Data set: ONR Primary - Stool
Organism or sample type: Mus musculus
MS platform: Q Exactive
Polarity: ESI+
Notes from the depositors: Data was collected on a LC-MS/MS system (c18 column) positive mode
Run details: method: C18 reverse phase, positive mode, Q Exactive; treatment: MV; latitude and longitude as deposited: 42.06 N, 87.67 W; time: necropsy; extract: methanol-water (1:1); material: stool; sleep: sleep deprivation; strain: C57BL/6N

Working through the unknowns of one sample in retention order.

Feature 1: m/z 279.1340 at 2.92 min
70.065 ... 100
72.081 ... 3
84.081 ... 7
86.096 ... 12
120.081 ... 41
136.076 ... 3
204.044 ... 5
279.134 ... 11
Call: Tentatively prolyltyrosine, O=C(O)C(Cc1ccc(O)cc1)NC(=O)C1CCCN1 or a related isomer (C14H18N2O4, [M+H]+).
Annotated peaks: m/z 279.134 C14H19N2O4+ precursor; m/z 120.081 C8H10N+; m/z 86.096 C5H12N+; m/z 84.081 C5H10N+; m/z 70.065 C4H8N+
Chance of each structure for C14H18N2O4 [M+H]+: prolyltyrosine, O=C(O)C(Cc1ccc(O)cc1)NC(=O)C1CCCN1 (0.64); something else (0.36)

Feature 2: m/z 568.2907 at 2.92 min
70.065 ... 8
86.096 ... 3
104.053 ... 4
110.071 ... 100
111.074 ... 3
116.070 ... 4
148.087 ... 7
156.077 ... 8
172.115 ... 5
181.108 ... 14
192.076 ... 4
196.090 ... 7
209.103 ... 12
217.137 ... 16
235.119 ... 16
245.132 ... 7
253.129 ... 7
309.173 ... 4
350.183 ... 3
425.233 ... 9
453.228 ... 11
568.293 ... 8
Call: C25H42N7O6S+; most likely C25H41N7O6S as [M+H]+. No structure assigned.
Annotated peaks: m/z 568.293 C25H42N7O6S+ precursor; m/z 453.228 C20H33N6O4S+; m/z 425.233 C19H33N6O3S+; m/z 253.129 C11H17N4O3+; m/z 235.119 C11H15N4O2+; m/z 217.137 C10H21N2OS+; m/z 209.103 C9H13N4O2+; m/z 196.090 C9H14N3S+; m/z 181.108 C8H13N4O+; m/z 172.115 C9H18NS+; m/z 156.077 C6H10N3O2+; m/z 148.087 C8H10N3+; m/z 110.071 C5H8N3+; m/z 70.065 C4H8N+
Chance of each structure for C25H41N7O6S [M+H]+: CSCCC(NC(=O)C(C)NC(=O)C(N)Cc1cnc[nH]1)C(=O)NC(CC(C)C)C(=O)N1CCCC1C(=O)O (in silico) (0.12); CCC(C)C(NC(=O)C(C)NC(=O)C(Cc1cnc[nH]1)NC(=O)C1CCCN1)C(=O)NC(CCSC)C(=O)O (in silico) (0.03); something else (0.85)

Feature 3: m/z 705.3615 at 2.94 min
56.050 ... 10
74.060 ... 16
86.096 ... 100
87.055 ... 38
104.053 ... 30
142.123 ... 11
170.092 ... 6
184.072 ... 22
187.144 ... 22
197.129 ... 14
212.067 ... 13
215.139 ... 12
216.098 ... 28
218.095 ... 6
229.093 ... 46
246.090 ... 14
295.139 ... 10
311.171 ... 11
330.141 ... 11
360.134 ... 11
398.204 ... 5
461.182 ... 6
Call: Small ions: 170.092 C7H12N3O2+, 142.123 C8H16NO+, 87.055 C3H7N2O+, 86.096 C5H12N+, 74.060 C3H8NO+, 56.050 C3H6N+. No confident formula. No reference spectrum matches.

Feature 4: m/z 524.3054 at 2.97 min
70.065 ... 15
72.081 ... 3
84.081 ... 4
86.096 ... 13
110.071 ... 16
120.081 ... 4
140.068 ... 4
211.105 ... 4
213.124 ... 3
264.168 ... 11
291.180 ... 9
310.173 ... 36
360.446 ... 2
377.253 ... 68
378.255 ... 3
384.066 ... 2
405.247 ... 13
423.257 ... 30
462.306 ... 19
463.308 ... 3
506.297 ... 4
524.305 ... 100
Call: Small ions: 120.081 C8H10N+, 110.071 C5H8N3+, 86.096 C5H12N+, 84.081 C5H10N+, 70.065 C4H8N+. No confident formula. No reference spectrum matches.

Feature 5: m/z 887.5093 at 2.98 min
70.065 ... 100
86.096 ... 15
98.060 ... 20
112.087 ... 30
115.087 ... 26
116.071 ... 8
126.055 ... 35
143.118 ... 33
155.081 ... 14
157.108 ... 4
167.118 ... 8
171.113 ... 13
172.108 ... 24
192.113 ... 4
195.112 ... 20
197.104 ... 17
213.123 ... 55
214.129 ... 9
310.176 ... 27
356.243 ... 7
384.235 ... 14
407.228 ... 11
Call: Small ions: 172.108 C7H14N3O2+, 171.113 C8H15N2O2+, 167.118 C9H15N2O+, 155.081 C7H11N2O2+, 143.118 C7H15N2O+, 126.055 C6H8NO2+, 116.071 C5H10NO2+, 115.087 C5H11N2O+, 112.087 C5H10N3+, 98.060 C5H8NO+, 86.096 C5H12N+, 70.065 C4H8N+. No confident formula. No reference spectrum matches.

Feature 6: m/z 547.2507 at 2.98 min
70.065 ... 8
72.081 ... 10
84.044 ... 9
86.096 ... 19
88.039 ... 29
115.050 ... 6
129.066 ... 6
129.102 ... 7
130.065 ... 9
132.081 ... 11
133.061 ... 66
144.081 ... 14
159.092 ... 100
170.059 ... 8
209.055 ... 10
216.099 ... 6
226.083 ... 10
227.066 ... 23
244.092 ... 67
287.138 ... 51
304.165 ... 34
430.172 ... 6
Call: C25H35N6O8+; most likely C25H34N6O8 as [M+H]+. No structure assigned.
Annotated peaks: m/z 430.172 C20H24N5O6+; m/z 304.165 C16H22N3O3+; m/z 287.138 C16H19N2O3+; m/z 244.092 C9H14N3O5+; m/z 227.066 C9H11N2O5+; m/z 226.083 C9H12N3O4+; m/z 209.055 C9H9N2O4+; m/z 170.059 C11H8NO+; m/z 159.092 C10H11N2+; m/z 144.081 C10H10N+; m/z 133.061 C4H9N2O3+; m/z 132.081 C9H10N+; m/z 130.065 C9H8N+; m/z 129.102 C6H13N2O+; m/z 129.066 C5H9N2O2+; m/z 115.050 C4H7N2O2+; m/z 88.039 C3H6NO2+; m/z 86.096 C5H12N+; m/z 84.044 C4H6NO+; m/z 72.081 C4H10N+; m/z 70.065 C4H8N+

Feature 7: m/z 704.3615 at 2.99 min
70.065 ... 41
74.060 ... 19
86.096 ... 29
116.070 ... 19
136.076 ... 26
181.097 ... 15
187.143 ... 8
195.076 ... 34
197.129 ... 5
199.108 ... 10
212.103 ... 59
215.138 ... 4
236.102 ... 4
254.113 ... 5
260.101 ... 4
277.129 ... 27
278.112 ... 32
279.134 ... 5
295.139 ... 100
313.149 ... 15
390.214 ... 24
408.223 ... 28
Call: Small ions: 136.076 C8H10NO+, 116.070 C5H10NO2+, 86.096 C5H12N+, 74.060 C3H8NO+, 70.065 C4H8N+. No confident formula. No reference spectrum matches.

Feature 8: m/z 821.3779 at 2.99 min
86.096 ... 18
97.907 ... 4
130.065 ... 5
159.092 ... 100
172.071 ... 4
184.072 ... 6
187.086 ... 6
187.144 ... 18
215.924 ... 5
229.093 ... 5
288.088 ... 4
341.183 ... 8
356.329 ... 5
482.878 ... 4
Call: Small ions: 159.092 C10H11N2+, 86.096 C5H12N+. No confident formula. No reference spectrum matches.
